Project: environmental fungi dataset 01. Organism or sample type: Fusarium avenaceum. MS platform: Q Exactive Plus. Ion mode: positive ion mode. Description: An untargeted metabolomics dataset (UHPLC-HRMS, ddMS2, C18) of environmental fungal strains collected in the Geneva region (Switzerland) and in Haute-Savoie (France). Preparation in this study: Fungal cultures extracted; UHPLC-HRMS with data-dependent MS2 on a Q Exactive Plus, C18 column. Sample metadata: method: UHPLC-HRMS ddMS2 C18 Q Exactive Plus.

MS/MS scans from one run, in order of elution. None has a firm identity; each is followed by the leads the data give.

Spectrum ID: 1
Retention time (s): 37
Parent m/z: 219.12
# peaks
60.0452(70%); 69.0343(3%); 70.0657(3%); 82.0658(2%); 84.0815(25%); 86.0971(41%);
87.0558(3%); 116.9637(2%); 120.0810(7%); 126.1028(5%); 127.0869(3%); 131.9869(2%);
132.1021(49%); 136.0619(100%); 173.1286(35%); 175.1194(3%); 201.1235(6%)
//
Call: Not annotated.

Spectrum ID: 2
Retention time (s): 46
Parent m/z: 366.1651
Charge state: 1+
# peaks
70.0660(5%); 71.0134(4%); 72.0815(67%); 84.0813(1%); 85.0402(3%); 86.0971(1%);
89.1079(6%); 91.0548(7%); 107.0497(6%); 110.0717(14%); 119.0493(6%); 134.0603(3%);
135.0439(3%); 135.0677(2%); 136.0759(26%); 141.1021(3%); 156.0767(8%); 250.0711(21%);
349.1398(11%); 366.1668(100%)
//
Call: Unknown.

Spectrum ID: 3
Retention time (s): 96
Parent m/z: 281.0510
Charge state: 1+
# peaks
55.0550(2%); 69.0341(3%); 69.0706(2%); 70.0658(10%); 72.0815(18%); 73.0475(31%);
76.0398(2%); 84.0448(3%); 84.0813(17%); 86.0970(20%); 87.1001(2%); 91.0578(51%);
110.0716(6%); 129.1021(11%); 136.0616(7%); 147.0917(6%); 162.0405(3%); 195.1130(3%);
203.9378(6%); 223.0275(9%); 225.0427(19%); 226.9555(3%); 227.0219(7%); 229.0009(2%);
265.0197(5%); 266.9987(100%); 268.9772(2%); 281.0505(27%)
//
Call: Likely siloxane background ion. (p = 0.95)

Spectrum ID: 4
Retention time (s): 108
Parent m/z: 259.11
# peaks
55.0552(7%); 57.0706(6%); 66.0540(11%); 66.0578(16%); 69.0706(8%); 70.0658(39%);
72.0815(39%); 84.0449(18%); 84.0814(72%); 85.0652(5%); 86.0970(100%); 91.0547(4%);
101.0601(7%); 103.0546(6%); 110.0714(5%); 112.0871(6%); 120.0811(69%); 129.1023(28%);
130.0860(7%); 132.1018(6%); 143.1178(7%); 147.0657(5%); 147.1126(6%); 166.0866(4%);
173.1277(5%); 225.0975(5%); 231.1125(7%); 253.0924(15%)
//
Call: Not annotated.

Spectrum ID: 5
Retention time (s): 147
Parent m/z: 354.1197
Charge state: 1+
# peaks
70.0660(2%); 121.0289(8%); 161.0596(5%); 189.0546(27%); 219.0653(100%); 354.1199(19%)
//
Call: Not annotated.

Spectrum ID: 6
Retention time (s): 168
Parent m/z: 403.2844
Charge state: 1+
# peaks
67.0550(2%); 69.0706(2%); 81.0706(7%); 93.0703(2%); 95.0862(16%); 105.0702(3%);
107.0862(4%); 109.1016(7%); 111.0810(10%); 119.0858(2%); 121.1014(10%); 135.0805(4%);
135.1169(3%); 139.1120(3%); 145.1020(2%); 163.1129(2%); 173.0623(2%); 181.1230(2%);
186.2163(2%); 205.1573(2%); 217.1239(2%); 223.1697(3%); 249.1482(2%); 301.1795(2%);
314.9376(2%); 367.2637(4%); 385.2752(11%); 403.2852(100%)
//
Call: Not annotated.

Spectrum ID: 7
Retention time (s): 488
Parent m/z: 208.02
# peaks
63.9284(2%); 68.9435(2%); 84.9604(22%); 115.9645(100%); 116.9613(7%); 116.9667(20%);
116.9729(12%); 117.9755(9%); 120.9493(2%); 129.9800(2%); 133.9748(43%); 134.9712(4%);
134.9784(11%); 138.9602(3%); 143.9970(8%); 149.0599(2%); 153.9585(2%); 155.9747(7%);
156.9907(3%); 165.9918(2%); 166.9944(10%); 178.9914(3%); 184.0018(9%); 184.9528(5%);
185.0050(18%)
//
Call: Likely inorganic or metal-containing ion. (p = 0.65)
